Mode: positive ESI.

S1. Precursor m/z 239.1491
Dominant (>50%) at m/z 89.0598 [C4H9O2+].
Major (20-50%) at m/z 133.0858 [C6H13O3+] 192.9116.
Minor (5-20%) at m/z 206.8895 210.9221.
Trace (<5%) at m/z 50.0745 95.8656 151.0961 [C6H15O4+ loss of C4H8O2] 234.8830.
Result: Likely pentaethylene glycol, OCCOCCOCCOCCOCCO (C10H22O6, [M+H]+). Class: Organooxygen compounds. Retention time: 434 s.
Structure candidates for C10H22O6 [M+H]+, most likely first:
- pentaethylene glycol, OCCOCCOCCOCCOCCO (86%)
- not listed (14%)

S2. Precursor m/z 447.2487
Dominant (>50%) at m/z 447.2482 [C20H41NaO7P+ precursor].
Major (20-50%) at m/z 134.9815 [CH5NaO4P+] 313.2740 [C19H37O3+].
Minor (5-20%) at m/z 71.0859 [C5H11+] 146.1073 206.8298 274.8288 282.2081.
Trace (<5%) at m/z 94.9690.
Result: C20H41NaO7P+; most likely C20H41O7P as [M+Na]+. No structure assigned. Class: Glycerophospholipids. This scan alone may not settle the call. Retention time: 435 s.
Structure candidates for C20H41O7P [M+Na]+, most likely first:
- CCCCCCCCCCCCCCCC(=O)OCC(O)COP(=O)(O)OC (46%)
- CCCCCCCCCCCCCCCC(=O)OC(CO)COP(=O)(O)OC (in silico) (4%)
- not listed (50%)

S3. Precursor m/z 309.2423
Dominant (>50%) at m/z 179.1432 [C12H19O+].
Major (20-50%) at m/z 71.0859 [C5H11+] 79.0545 [C6H7+] 81.0701 [C6H9+] 93.0700 [C7H9+] 95.0856 [C7H11+] 99.0804 [C6H11O+] 107.0857 [C8H11+] 121.1015 [C9H13+] 135.1169 [C10H15+] 277.2162 [C18H29O2+ loss of CH4O].
Minor (5-20%) at m/z 67.0546 [C5H7+] 69.0701 [C5H9+] 109.1016 [C8H13+] 111.0809 [C7H11O+] 119.0851 [C9H11+] 133.1014 [C10H13+] 143.0476 149.1331 [C11H17+] 151.1121 [C10H15O+] 159.1166 [C12H15+] 161.1328 [C12H17+] 177.1263 219.8193.
Trace (<5%) at m/z 84.0591.
Result: A weak lead: FA 18:3;O methyl ester, C19H32O3, [M+H]+. Retention time: 437 s.

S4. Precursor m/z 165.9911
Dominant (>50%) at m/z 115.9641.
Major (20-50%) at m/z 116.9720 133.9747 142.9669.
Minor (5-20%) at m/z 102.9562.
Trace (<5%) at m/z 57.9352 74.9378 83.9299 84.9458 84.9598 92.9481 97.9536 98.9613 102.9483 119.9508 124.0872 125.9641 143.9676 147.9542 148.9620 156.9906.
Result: Reads as inorganic or metal-containing ion. Retention time: 438 s.

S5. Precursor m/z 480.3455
Dominant (>50%) at m/z 308.3309 [C21H42N+].
Major (20-50%) at m/z 104.1069 [C5H14NO+] 326.3403.
Minor (5-20%) at m/z 60.0813 [C3H10N+] 84.0810 [C5H10N+] 184.0732 [C5H15NO4P+] 406.3075 [C21H45NO4P+ loss of C3H6O2] 462.3340 [C24H49NO5P+ loss of H2O] 480.3445 [C24H51NO6P+ precursor].
Trace (<5%) at m/z 62.0842.
Result: Probably LPE O-19:1, C24H50NO6P, as [M+H]+. Retention time: 438 s.

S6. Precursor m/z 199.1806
Dominant (>50%) at m/z 74.0967 [C4H12N+].
Major (20-50%) at m/z 100.0757 [C5H10NO+ loss of C6H13N] 117.9597 199.1806 [C11H23N2O+ precursor].
Minor (5-20%) at m/z 135.9698.
Trace (<5%) at m/z 57.0306 72.0444 [C3H6NO+] 74.9374 76.9292 76.9829 83.0855 [C6H11+] 115.9637 134.9718 140.8504 162.9036 162.9728 184.1953.
Result: C11H23N2O+; most likely C11H22N2O as [M+H]+. No structure assigned. Class: Organic carbonic acids and derivatives. Retention time: 438 s.
Structure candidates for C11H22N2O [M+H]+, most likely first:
- 3-cyclohexyl-1,1-diethylurea, CCN(CC)C(=O)NC1CCCCC1 (49%)
- not listed (51%)

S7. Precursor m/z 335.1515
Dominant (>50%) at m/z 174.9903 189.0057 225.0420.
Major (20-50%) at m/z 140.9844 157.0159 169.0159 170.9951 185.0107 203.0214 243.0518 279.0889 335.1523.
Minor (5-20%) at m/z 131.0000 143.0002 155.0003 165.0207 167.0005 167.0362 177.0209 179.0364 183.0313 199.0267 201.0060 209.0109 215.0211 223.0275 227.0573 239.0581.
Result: Reads as nickel adduct ion (NiC16H27N3O+). Retention time: 438 s.

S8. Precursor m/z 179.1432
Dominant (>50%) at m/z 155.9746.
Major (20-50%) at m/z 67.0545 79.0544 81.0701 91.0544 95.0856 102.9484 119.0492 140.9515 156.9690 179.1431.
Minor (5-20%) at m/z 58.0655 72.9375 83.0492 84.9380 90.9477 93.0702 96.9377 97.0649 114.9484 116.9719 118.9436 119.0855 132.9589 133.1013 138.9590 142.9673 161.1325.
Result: The ion is C12H19O+. May be an in-source fragment. Retention time: 439 s.

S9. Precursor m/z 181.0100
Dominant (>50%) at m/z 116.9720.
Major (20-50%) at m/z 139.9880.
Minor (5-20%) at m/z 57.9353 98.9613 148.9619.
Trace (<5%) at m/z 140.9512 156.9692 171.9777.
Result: Reads as inorganic or metal-containing ion. Retention time: 440 s.

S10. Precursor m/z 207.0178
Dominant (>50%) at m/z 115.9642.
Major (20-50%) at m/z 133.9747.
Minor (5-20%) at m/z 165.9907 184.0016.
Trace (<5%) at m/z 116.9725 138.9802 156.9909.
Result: Reads as inorganic or metal-containing ion. Retention time: 445 s.

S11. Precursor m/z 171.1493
Dominant (>50%) at m/z 72.0447 [C3H6NO+ loss of C6H13N] 89.0710 [C3H9N2O+ loss of C6H10] 171.1493 [C9H19N2O+ precursor].
Minor (5-20%) at m/z 55.0546 [C4H7+] 83.0858 [C6H11+ loss of C3H8N2O] 92.0495 [C6H6N+ loss of C3H13NO] 116.9719 121.9568.
Trace (<5%) at m/z 55.0122 64.0020 65.9310 66.8823 90.0744 93.0575 99.9050 122.9641 139.9671 139.9878 148.9774.
Result: [M+H]+ of C9H18N2O; best candidate, uncertain: 3-Cyclohexyl-1,1-dimethylurea, CN(C)C(=O)NC1CCCCC1. Retention time: 445 s.
Structure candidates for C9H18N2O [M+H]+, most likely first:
- 3-Cyclohexyl-1,1-dimethylurea, CN(C)C(=O)NC1CCCCC1 (58%)
- not listed (42%)

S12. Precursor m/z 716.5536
Dominant (>50%) at m/z 89.0598 [C4H9O2+] 133.0861 [C6H13O3+].
Major (20-50%) at m/z 177.1125 [C8H17O4+].
Minor (5-20%) at m/z 132.1488 276.7970 403.7366 489.7109 527.5291.
Trace (<5%) at m/z 109.9524.
Result: [M+NH4]+ of C36H74O12; a weak lead is CCCCCCCCCCCCCCOCCOCCOCCOCCOCCOCCOCCOCCOCCOCCOCCO or something close to it. Class: Organooxygen compounds. Retention time: 446 s.
Structure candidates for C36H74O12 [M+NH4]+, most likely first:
- CCCCCCCCCCCCCCOCCOCCOCCOCCOCCOCCOCCOCCOCCOCCOCCO (60%)
- not listed (40%)

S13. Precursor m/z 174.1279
Dominant (>50%) at m/z 174.1278 [C12H16N+ precursor].
Major (20-50%) at m/z 132.0807 [C9H10N+ loss of C3H6].
Minor (5-20%) at m/z 118.0649 [C8H8N+ loss of C4H8] 118.9674 151.9409.
Trace (<5%) at m/z 78.9756 86.9324 92.9037 101.0196 103.9254 116.9715 133.9304 141.9838 144.0811 [C10H10N+ loss of C2H6] 145.0885 [C10H11N+•] 157.1015 [C12H13+ loss of NH3] 158.0958 [C11H12N+ loss of CH4] 159.1044.
Result: Likely 2,2,4-Trimethyl-1,2-dihydroquinoline, CC1=CC(C)(C)Nc2ccccc21 (C12H15N, [M+H]+). Retention time: 446 s.
Structure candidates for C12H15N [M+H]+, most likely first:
- 2,2,4-Trimethyl-1,2-dihydroquinoline, CC1=CC(C)(C)Nc2ccccc21 (79%)
- not listed (21%)

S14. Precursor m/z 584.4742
Dominant (>50%) at m/z 89.0597 [C4H9O2+] 133.0860 [C6H13O3+].
Minor (5-20%) at m/z 177.1127 [C8H17O4+] 371.2280 [C16H35O9+].
Trace (<5%) at m/z 161.2071.
Result: [M+NH4]+ of C30H62O9; a weak lead is CCCCCCCCCCCCCCOCCOCCOCCOCCOCCOCCOCCOCCO or something close to it. Class: Organooxygen compounds. Retention time: 448 s.
Structure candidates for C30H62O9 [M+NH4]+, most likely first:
- CCCCCCCCCCCCCCOCCOCCOCCOCCOCCOCCOCCOCCO (60%)
- not listed (40%)

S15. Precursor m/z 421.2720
Dominant (>50%) at m/z 155.0106 [C3H8O5P+] 183.0416 [C5H12O5P+].
Major (20-50%) at m/z 98.9842 [H4O4P+].
Minor (5-20%) at m/z 104.0689 273.1195 406.1139.
Trace (<5%) at m/z 209.9845.
Result: Tentative composition C21H42O6P+. Retention time: 450 s.

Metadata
Source: Mus musculus
Acquired on: Q Exactive
Preparation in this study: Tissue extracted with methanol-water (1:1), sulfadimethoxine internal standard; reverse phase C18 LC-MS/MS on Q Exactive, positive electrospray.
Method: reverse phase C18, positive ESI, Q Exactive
Material: pancreas
Extract: methanol-water (1:1)
Project: ABX 3D Mouse Plates 1-16
